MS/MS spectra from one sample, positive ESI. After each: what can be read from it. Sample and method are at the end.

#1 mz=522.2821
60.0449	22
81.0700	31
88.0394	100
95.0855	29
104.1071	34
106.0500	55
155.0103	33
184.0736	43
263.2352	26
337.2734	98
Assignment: Tentatively the lipid LPS 18:2 (C24H44NO9P, [M+H]+). Confidence 0.70. Eluted at 368 s.
Annotated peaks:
  60.0449 C2H6NO+
  81.0700 C6H9+
  88.0394 C3H6NO2+
  95.0855 C7H11+
  104.1071 C5H14NO+
  106.0500 C3H8NO3+
  155.0103 C3H8O5P+
  184.0736 C5H15NO4P+
  337.2734 C21H37O3+ (C3H8NO6P lost)

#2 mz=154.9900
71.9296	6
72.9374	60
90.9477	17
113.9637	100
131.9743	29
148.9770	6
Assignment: Reads as inorganic or metal-containing ion. Confidence 0.80. Eluted at 368 s.

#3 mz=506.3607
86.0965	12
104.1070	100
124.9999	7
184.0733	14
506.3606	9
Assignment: Likely the lipid LPC O-18:2 (C26H52NO6P, [M+H]+). Confidence 0.78. Eluted at 369 s.
Annotated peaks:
  86.0965 C5H12N+
  104.1070 C5H14NO+
  124.9999 C2H6O4P+
  184.0733 C5H15NO4P+
  506.3606 precursor

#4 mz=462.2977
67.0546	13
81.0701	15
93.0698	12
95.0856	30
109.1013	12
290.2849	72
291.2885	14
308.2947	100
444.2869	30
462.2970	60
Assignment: Likely the lipid LPE O-18:3 (C23H44NO6P, [M+H]+). Confidence 0.82. Eluted at 369 s.
Annotated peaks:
  67.0546 C5H7+
  81.0701 C6H9+
  93.0698 C7H9+
  95.0856 C7H11+
  109.1013 C8H13+
  290.2849 C20H36N+ (C3H9O6P lost)
  308.2947 C20H38NO+ (C3H7O5P lost)
  444.2869 C23H43NO5P+ (H2O lost)
  462.2970 precursor

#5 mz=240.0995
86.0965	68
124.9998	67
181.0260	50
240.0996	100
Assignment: [M]+ of C8H19NO5P; a weak lead is C[N+](C)(C)CCOP(=O)(O)OCCC=O or something close to it. Likely class: Organic phosphoric acids and derivatives. Confidence 0.50. Eluted at 365 s.
Candidates, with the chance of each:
  Glycero-3-phosphocholine, C[N+](C)(C)CCOP(=O)([O-])OCC(O)CO as [M+H-H2O]+, p=30%
  C[N+](C)(C)CCOP(=O)(O)OCCC=O as [M]+, p=21%
  C[N+](C)(C)CCOP(=O)([O-])OCC1CO1 as [M+H]+, p=6%
  2-oxopropyl 2-(trimethylazaniumyl)ethyl phosphate, CC(=O)COP(=O)([O-])OCC[N+](C)(C)C as [M]+, p=6%
  not listed, p=37%
Annotated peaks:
  86.0965 C5H12N+ (C3H7O5P lost)
  124.9998 C2H6O4P+ (C6H13NO lost)
  181.0260 C5H10O5P+ (C3H9N lost)
  240.0996 precursor

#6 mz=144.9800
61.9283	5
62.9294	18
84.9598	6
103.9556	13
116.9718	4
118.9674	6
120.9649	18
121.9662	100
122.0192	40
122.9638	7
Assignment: Reads as inorganic or metal-containing ion. Confidence 0.80. Eluted at 367 s.

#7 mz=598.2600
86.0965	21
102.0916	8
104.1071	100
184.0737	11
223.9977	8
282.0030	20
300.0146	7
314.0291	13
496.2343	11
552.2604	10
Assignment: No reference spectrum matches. No formula scored well. Fragments with one fitting formula: 104.1071 C5H14NO+, 102.0916 C5H12NO+, 86.0965 C5H12N+. Often a marker: 104.1071 (choline); isomers are possible. Eluted at 372 s.

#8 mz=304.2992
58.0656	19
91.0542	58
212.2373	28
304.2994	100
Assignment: [M]+ of C21H38N; probably Benzododecinium, CCCCCCCCCCCC[N+](C)(C)Cc1ccccc1 or a near isomer. Likely class: Benzene and substituted derivatives. Confidence 0.76. Eluted at 370 s.
Candidates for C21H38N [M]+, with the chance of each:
  Benzododecinium, CCCCCCCCCCCC[N+](C)(C)Cc1ccccc1, p=76%
  not listed, p=24%
Annotated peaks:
  58.0656 C3H8N+
  91.0542 C7H7+
  212.2373 C14H30N+ (C7H8 lost)
  304.2994 precursor

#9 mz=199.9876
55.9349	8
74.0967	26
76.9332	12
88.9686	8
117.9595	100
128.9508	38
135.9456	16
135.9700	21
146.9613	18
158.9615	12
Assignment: Reads as inorganic or metal-containing ion. Confidence 0.80. Eluted at 369 s.

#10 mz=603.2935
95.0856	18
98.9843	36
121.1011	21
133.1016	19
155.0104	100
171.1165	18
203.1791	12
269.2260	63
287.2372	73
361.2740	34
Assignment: Tentative composition C29H48O11P+. Confidence 0.69. Eluted at 371 s.
Annotated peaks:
  95.0856 C7H11+
  98.9843 H4O4P+
  121.1011 C9H13+
  133.1016 C10H13+
  155.0104 C3H8O5P+
  171.1165 C13H15+
  203.1791 C15H23+
  269.2260 C20H29+
  287.2372 C20H31O+
  361.2740 C23H37O3+

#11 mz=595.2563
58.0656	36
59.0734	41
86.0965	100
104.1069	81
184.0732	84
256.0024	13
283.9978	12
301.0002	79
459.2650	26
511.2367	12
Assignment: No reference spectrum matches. No formula scored well. Fragments with one fitting formula: 104.1069 C5H14NO+, 86.0965 C5H12N+, 58.0656 C3H8N+. Often a marker: 104.1069 (choline); isomers are possible. Eluted at 366 s.

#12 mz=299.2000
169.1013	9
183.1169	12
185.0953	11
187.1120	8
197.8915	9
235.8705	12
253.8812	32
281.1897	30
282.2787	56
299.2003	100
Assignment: Tentative composition C20H27O2+. Confidence 0.84. Eluted at 368 s.
Candidates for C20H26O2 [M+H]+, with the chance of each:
  C=C1CC2(CC)C(=O)CCC2C2CCC3=CC(=O)CCC3C12, p=8%
  C=C1CC23CCC4C(C)(C)CCC(=O)C4(C)C2=CC(=O)C1C3, p=6%
  CC1=CC23CCC4C(C)(C)CCC(=O)C4(C)C2=CC(=O)C1C3, p=6%
  not listed, p=80%
Annotated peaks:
  169.1013 C13H13+ (C7H14O2 lost)
  183.1169 C14H15+ (C6H12O2 lost)
  185.0953 C13H13O+ (C7H14O lost)
  187.1120 C13H15O+ (C7H12O lost)
  281.1897 C20H25O+ (H2O lost)
  299.2003 precursor

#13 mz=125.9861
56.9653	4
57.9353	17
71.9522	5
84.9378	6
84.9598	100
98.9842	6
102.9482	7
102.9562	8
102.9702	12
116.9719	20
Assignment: Reads as inorganic or metal-containing ion. Confidence 0.80. Eluted at 365 s.

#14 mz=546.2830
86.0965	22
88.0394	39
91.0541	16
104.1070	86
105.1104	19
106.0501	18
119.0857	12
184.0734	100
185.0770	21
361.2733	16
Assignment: Tentative composition C24H46NNaO9P+. This ion alone may not settle the call. Confidence 0.51. Eluted at 365 s.
Annotated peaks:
  86.0965 C5H12N+
  88.0394 C3H6NO2+
  91.0541 C7H7+
  104.1070 C5H14NO+
  106.0501 C3H8NO3+
  119.0857 C9H11+
  361.2733 C23H37O3+ (CH9NNaO6P lost)

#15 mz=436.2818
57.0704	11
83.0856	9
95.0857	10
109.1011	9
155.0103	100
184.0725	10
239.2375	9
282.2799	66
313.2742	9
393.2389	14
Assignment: Likely the lipid LPE 16:0 (C21H44NO7P, [M+H-H2O]+). Confidence 0.72. Eluted at 370 s.
Annotated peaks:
  57.0704 C4H9+
  83.0856 C6H11+
  95.0857 C7H11+
  109.1011 C8H13+
  155.0103 C3H8O5P+
  184.0725 C5H15NO4P+
  239.2375 C16H31O+ (C5H12NO5P lost)
  282.2799 C18H36NO+ (C3H7O5P lost)
  313.2742 C19H37O3+ (C2H6NO3P lost)
  393.2389 C19H38O6P+ (C2H5N lost)

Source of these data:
Sample origin: Mus musculus
Acquired on: Q Exactive
Preparation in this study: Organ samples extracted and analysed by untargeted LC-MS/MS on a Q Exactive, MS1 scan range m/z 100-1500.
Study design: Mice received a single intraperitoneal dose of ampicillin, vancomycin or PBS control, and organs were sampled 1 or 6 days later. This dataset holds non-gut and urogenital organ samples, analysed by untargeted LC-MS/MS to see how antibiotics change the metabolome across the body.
Sex: female
Title: ABX 3D Mouse Plates 22-28
Tags: 3DMouse
